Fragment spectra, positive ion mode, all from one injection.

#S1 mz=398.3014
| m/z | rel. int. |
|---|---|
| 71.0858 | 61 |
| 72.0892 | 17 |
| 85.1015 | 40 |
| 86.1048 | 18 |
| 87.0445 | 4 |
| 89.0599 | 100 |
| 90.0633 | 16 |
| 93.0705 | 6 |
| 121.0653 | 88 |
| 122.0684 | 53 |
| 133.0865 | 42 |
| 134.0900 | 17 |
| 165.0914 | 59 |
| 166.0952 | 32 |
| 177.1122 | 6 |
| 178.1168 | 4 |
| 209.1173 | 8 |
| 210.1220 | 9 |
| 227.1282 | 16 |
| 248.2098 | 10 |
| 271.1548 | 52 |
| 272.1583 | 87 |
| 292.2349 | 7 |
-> By mass alone: 133.0865 C6H13O3+, 121.0653 C8H9O+, 93.0705 C7H9+, 89.0599 C4H9O2+, 85.1015 C6H13+, 71.0858 C5H11+. Formula: undetermined. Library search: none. RT = 1.6 min

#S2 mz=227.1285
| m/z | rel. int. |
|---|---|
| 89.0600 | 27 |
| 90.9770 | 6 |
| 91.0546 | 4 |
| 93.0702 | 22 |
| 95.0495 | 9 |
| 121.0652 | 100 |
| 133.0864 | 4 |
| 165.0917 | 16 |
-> [M+H]+ of C12H18O4, probably 2-[2-(2-phenoxyethoxy)ethoxy]ethanol, OCCOCCOCCOc1ccccc1. RT = 1.7 min.
Candidates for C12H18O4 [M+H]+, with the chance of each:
  2-[2-(2-phenoxyethoxy)ethoxy]ethanol, OCCOCCOCCOc1ccccc1 (0.75)
  none of these (0.25)

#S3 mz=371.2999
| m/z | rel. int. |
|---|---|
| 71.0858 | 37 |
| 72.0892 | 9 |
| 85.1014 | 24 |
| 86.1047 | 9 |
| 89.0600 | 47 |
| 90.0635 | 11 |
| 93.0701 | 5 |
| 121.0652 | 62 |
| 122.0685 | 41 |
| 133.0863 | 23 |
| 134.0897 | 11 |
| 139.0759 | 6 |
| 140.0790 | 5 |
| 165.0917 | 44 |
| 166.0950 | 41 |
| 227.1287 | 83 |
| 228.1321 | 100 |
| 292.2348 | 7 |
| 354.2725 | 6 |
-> C21H40NO4+; most likely C21H36O4 as [M+NH4]+. No structure assigned. Class: Phenol ethers. What was isolated is the M+1 isotope of that ion. RT = 1.7 min

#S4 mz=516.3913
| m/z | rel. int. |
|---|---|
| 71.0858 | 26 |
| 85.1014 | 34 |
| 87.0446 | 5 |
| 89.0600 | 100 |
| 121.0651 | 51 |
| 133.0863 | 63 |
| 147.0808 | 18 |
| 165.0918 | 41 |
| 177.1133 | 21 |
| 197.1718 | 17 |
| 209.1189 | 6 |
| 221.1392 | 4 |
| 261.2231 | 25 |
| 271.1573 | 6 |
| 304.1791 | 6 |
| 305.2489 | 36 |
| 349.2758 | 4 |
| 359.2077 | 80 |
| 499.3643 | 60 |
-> Losses from the precursor: NH3 to 499.3643. [M+NH4]+ of C28H50O7; a weak lead is CCCCCCCCCCc1ccc(OCCOCCOCCOCCOCCOCCO)cc1 or something close to it. RT = 1.9 min.
Candidates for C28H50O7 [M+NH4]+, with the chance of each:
  CCCCCCCCCCc1ccc(OCCOCCOCCOCCOCCOCCO)cc1 (0.30)
  CCCCCCCC(C)(C)c1ccc(OCCOCCOCCOCCOCCOCCO)cc1 (in silico) (0.03)
  none of these (0.67)

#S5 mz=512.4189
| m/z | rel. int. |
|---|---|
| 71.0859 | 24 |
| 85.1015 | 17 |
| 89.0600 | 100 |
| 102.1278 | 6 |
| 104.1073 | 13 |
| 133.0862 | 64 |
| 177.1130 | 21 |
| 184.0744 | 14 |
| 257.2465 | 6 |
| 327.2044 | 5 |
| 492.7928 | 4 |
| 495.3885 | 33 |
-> [M+NH4]+ of C26H54O8; a weak lead is Dodecylheptaglycol, CCCCCCCCCCCCOCCOCCOCCOCCOCCOCCOCCO or something close to it. Class: Organooxygen compounds. RT = 1.9 min.
Candidates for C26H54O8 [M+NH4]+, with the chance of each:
  Dodecylheptaglycol, CCCCCCCCCCCCOCCOCCOCCOCCOCCOCCOCCO (0.67)
  none of these (0.33)

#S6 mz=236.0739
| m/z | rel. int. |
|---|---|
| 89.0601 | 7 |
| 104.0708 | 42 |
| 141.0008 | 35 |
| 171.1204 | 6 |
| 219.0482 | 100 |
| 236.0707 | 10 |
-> Losses from the precursor: NH3 to 219.0482. By mass alone: 104.0708 C4H10NO2+. Formula: undetermined. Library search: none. RT = 1.9 min

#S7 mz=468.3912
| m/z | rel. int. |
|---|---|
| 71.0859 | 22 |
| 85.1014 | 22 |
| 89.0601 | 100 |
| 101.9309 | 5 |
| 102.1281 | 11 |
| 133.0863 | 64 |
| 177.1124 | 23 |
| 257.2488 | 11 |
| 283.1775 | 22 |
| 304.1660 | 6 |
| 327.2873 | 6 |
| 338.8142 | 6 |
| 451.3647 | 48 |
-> Losses from the precursor: NH3 to 451.3647. [M+NH4]+ of C24H50O7; a weak lead is Hexaethylene glycol monododecyl ether, CCCCCCCCCCCCOCCOCCOCCOCCOCCOCCO or something close to it. Class: Organooxygen compounds. RT = 2.0 min.
Candidates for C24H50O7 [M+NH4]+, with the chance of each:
  Hexaethylene glycol monododecyl ether, CCCCCCCCCCCCOCCOCCOCCOCCOCCOCCO (0.64)
  none of these (0.36)

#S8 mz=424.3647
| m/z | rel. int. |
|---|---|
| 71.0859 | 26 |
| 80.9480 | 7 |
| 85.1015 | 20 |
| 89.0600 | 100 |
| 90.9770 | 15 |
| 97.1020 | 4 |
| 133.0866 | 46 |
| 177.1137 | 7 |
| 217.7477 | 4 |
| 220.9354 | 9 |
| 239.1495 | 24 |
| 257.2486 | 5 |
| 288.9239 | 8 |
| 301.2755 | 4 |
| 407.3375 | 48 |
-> Losses from the precursor: NH3 to 407.3375. [M+NH4]+ of C22H46O6; a weak lead is Laureth-5, CCCCCCCCCCCCOCCOCCOCCOCCOCCO or something close to it. Class: Organooxygen compounds. RT = 2.0 min.
Candidates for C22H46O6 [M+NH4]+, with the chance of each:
  Laureth-5, CCCCCCCCCCCCOCCOCCOCCOCCOCCO (0.66)
  CCCCCC(C)CCCCCOCCOCCOCCOCCOCCO (0.07)
  CCCCCCCCC(C)CCOCCOCCOCCOCCOCCO (0.06)
  CCCCCCC(C)CCCCOCCOCCOCCOCCOCCO (0.03)
  none of these (0.18)

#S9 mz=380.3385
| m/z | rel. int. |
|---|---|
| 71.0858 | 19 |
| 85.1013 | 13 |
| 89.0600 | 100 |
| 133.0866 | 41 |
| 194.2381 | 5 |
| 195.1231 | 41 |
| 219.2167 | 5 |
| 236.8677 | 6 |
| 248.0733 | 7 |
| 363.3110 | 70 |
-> Losses from the precursor: NH3 to 363.3110. Likely 3,6,9,12-Tetraoxatetracosan-1-ol, CCCCCCCCCCCCOCCOCCOCCOCCO or a close isomer (C20H42O5, [M+NH4]+). Class: Organooxygen compounds. RT = 2.0 min.
Candidates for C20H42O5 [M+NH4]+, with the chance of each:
  3,6,9,12-Tetraoxatetracosan-1-ol, CCCCCCCCCCCCOCCOCCOCCOCCO (0.80)
  2-[2-[2-[2-(3-methylundecoxy)ethoxy]ethoxy]ethoxy]ethanol, CCCCCCCCC(C)CCOCCOCCOCCOCCO (0.06)
  none of these (0.14)

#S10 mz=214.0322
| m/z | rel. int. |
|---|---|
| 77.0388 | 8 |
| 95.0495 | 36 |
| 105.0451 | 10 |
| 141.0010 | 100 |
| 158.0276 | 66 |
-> Formula: undetermined. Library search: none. RT = 2.1 min

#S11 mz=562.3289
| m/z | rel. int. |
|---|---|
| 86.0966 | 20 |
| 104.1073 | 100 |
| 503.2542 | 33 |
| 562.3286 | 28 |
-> Losses from the precursor: C3H9N to 503.2542. Tentatively the lipid LPC 18:0 (C26H54NO7P, [M+K]+). RT = 2.2 min

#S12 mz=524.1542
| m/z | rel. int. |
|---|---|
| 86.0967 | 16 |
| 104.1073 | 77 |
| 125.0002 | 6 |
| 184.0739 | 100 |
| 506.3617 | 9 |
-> By mass alone: 104.1073 C5H14NO+, 86.0967 C5H12N+. Candidate ion formulas, none certain: C25H27NNaO10+, score 0.32. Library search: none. RT = 2.2 min

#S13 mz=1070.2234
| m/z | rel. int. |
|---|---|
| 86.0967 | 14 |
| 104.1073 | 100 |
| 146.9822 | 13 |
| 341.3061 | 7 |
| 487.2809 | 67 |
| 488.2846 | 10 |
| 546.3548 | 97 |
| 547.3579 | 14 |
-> By mass alone: 104.1073 C5H14NO+, 86.0967 C5H12N+. Formula: undetermined. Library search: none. RT = 2.2 min

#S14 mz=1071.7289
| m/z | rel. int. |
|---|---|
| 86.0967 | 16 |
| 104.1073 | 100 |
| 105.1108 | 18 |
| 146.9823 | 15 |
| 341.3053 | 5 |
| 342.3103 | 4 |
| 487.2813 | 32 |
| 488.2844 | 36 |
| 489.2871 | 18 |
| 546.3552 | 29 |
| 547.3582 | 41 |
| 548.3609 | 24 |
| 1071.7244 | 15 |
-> Composition C52H108N2NaO14P2+; not identified further. What was isolated is the M+2 isotope of that ion. RT = 2.2 min

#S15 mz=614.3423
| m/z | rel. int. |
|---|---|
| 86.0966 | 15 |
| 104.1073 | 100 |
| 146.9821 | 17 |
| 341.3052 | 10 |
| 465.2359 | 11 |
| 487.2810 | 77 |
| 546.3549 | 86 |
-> By mass alone: 104.1073 C5H14NO+, 86.0966 C5H12N+. Formula: undetermined. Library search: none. RT = 2.2 min

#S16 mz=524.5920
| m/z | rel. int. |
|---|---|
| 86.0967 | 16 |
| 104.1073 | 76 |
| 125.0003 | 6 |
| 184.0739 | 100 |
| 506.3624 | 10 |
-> By mass alone: 104.1073 C5H14NO+, 86.0967 C5H12N+. Formula: undetermined. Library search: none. RT = 2.2 min

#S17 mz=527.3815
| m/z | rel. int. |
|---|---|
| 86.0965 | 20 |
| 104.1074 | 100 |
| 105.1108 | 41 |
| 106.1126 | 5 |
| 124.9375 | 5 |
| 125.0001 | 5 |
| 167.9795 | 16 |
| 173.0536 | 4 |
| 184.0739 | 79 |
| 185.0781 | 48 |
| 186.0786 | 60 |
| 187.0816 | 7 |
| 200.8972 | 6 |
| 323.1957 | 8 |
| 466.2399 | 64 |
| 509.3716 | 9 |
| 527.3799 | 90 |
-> By mass alone: 104.1074 C5H14NO+, 86.0965 C5H12N+. Formula: undetermined. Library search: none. RT = 2.3 min

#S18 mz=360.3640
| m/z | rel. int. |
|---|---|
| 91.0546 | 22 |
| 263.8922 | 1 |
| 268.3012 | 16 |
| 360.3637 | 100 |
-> Likely Cetalkonium, CCCCCCCCCCCCCCCC[N+](C)(C)Cc1ccccc1 or a close isomer (C25H46N, [M]+). RT = 2.3 min.
Candidates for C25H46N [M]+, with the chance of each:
  Cetalkonium, CCCCCCCCCCCCCCCC[N+](C)(C)Cc1ccccc1 (0.29)
  none of these (0.71)

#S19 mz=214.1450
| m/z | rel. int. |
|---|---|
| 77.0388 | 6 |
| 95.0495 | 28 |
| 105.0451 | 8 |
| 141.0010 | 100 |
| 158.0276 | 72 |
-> By mass alone: 95.0495 C6H7O+. Formula: undetermined. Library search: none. RT = 2.6 min

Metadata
Organism or sample type: Homo sapiens
Instrument: Thermo Q Exactive Plus Orbitrap
Study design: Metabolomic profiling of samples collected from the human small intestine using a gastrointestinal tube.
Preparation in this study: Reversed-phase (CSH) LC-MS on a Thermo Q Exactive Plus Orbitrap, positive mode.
Title: ST001794 GI tube dataset CSHpos
Accession: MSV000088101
